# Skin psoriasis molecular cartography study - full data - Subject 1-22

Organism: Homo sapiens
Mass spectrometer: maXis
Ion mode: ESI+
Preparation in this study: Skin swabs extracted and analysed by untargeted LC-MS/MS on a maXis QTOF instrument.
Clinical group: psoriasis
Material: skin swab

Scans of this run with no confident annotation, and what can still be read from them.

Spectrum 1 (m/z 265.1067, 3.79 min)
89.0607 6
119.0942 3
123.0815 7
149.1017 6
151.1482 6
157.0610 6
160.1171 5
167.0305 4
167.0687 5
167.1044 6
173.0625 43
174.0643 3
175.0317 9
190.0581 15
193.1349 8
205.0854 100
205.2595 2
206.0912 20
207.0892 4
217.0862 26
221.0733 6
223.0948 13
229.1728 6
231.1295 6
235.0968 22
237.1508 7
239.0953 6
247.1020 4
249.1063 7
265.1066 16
Ion formula probably C12H18NaO5+. A better scan would help confirm this.

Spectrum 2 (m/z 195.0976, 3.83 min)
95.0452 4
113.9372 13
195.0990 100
Ion formula probably C9H16NaO3+. A better scan would help confirm this.

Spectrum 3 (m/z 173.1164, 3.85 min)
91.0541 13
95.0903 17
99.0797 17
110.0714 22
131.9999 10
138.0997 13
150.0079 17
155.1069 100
Ion C9H17O3+, likely [M+H]+ of C9H16O3; structure open. Estimated probability 0.88.
Assigned peaks: m/z 91.0541 C7H7+ (loss of C2H10O3); m/z 99.0797 C6H11O+ (loss of C3H6O2); m/z 155.1069 C9H15O2+ (loss of H2O)
Possible structures for C9H16O3 [M+H]+ (probability): 4-oxononanoic acid, CCCCCC(=O)CCC(=O)O, p=11%; 2-[(E)-pent-1-enyl]-1,3-dioxan-5-ol, CCCC=CC1OCC(O)CO1, p=5%; 3-oxo-nonanoic acid, CCCCCCC(=O)CC(=O)O, p=4%; not listed, p=80%
